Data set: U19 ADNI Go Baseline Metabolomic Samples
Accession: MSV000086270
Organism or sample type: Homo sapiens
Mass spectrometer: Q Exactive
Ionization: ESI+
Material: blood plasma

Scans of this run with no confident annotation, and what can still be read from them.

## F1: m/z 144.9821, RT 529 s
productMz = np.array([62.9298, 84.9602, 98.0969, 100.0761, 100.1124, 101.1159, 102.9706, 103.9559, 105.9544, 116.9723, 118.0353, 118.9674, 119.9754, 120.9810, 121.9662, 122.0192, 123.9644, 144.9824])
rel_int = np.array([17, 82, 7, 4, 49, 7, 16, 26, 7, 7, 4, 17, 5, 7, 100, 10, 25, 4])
Likely inorganic or metal-containing ion. (p = 0.80)

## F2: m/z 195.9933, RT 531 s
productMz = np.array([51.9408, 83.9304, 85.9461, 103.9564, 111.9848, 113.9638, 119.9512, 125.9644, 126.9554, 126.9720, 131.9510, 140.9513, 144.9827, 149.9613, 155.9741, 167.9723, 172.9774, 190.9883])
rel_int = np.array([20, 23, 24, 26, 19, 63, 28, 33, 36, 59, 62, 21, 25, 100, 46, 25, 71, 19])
Likely inorganic or metal-containing ion. (p = 0.80)

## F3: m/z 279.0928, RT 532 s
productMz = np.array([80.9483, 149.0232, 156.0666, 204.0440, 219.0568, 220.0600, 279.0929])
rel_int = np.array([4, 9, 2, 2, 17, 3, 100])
Composition C18H16OP+; not identified further. This scan alone may not settle the call.

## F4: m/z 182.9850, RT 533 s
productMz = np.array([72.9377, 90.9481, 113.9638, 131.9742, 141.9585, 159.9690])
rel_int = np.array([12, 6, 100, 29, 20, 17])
Likely inorganic or metal-containing ion. (p = 0.80)

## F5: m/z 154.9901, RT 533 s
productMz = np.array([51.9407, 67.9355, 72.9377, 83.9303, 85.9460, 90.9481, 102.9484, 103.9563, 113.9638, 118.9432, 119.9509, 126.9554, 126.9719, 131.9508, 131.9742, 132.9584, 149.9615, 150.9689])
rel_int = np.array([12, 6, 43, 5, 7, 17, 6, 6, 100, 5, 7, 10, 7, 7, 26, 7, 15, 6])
Likely inorganic or metal-containing ion. (p = 0.80)

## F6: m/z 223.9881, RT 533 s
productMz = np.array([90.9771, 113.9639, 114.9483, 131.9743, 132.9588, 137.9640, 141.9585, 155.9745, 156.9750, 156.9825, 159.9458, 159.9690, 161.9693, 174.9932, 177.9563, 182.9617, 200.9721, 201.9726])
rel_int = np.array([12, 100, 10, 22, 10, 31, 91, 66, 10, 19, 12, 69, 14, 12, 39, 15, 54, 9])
Likely inorganic or metal-containing ion. (p = 0.80)

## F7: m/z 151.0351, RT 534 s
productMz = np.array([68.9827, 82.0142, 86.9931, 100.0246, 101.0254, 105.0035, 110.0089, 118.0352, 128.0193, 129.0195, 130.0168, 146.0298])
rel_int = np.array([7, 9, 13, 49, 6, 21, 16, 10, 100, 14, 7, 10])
Reads as magnesium adduct ion (MgC5H7N2O2+). (p = 0.79)

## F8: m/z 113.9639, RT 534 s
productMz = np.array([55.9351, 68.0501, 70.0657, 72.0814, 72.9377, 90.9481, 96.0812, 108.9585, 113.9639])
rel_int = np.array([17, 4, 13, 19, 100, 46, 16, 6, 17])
Reads as iron adduct ion (FeC2H4NO+). (p = 0.97)

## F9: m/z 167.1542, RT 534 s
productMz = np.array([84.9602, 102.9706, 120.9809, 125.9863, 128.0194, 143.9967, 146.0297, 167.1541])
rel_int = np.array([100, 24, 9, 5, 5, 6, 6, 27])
Tentative composition C10H19N2+. The call may need more than this one scan. Much of the strong signal is not assigned to this ion.

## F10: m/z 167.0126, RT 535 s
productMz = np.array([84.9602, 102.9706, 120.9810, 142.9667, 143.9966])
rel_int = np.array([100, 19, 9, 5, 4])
Reads as calcium adduct ion (CaC5H7N2O2+). (p = 0.86)

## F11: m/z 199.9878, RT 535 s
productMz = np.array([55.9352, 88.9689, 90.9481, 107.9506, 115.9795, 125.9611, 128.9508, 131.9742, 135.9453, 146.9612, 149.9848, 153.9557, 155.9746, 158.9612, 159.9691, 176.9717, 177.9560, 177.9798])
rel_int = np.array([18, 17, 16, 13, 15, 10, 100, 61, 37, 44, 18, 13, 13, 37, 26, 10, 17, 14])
Likely inorganic or metal-containing ion. (p = 0.80)

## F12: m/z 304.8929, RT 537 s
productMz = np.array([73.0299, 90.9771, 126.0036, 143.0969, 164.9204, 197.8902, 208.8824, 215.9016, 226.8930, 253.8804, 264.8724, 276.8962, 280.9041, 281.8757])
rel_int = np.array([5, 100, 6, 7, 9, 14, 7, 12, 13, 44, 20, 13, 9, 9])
Likely inorganic or metal-containing ion. (p = 0.80)

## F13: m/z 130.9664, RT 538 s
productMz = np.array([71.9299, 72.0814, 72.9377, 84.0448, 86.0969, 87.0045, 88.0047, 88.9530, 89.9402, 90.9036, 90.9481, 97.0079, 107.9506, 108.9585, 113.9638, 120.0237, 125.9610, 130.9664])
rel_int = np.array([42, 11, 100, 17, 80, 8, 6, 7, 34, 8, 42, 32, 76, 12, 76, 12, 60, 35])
Reads as iron adduct ion (FeC2H5NO2+). (p = 0.97)

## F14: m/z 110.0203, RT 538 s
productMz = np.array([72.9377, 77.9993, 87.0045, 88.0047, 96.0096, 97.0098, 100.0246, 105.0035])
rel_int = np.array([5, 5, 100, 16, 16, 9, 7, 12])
Reads as magnesium adduct ion (MgC2H4N3O+). (p = 0.91)

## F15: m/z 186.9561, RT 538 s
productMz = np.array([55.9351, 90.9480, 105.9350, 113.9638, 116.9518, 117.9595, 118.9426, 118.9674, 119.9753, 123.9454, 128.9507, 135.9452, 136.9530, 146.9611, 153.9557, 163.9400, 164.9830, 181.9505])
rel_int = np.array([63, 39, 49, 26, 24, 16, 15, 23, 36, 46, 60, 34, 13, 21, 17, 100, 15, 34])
Likely inorganic or metal-containing ion. (p = 0.80)

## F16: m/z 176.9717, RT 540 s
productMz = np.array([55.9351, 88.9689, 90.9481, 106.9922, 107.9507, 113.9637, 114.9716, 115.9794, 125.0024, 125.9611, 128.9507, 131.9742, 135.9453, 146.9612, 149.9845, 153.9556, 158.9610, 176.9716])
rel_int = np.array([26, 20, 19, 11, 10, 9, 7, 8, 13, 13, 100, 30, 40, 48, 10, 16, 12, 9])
Likely inorganic or metal-containing ion. (p = 0.80)

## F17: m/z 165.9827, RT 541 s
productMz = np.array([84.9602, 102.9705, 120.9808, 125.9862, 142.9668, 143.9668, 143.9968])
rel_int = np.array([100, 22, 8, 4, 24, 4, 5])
Likely inorganic or metal-containing ion. (p = 0.80)

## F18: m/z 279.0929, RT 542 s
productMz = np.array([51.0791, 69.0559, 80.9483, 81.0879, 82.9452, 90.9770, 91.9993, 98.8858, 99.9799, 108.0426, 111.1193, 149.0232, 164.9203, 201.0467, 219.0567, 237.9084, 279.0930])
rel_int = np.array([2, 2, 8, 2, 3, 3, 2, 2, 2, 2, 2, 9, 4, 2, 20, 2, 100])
Tentative composition C18H16OP+. This scan alone may not settle the call.

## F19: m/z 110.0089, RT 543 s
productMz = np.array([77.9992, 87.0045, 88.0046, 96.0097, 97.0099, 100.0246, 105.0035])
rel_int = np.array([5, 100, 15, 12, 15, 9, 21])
Reads as magnesium adduct ion (MgC3H4NO2+). (p = 0.94)

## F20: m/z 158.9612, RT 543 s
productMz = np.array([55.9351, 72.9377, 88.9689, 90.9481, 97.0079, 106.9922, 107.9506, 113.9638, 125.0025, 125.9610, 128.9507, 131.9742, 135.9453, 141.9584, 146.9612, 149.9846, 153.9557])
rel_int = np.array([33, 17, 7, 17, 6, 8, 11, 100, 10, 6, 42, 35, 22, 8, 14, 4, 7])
Likely inorganic or metal-containing ion. (p = 0.80)

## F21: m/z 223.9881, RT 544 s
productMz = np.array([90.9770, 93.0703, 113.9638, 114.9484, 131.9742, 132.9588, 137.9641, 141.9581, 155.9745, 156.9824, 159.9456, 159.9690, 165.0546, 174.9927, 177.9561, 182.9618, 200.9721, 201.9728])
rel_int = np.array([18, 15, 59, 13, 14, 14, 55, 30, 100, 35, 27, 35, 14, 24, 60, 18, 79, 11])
Likely inorganic or metal-containing ion. (p = 0.80)

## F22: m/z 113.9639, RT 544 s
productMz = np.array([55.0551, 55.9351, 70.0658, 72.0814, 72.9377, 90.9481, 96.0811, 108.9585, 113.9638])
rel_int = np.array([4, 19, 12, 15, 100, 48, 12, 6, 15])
Reads as iron adduct ion (FeC2H4NO+). (p = 0.97)

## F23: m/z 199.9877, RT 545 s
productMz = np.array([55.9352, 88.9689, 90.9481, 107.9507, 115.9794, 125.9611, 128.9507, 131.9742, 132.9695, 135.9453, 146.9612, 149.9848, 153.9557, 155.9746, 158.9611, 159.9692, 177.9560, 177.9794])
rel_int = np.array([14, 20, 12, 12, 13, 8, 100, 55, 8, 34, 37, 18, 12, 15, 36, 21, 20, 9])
Likely inorganic or metal-containing ion. (p = 0.80)

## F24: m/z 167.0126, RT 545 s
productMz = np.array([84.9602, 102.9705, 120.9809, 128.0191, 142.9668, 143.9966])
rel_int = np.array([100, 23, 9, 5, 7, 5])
Reads as calcium adduct ion (CaC5H7N2O2+). (p = 0.86)

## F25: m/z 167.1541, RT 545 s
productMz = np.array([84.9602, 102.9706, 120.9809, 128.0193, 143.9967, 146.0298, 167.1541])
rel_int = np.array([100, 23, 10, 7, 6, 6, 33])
Tentative composition C10H19N2+. The call may need more than this one scan. Much of the strong signal is not assigned to this ion.
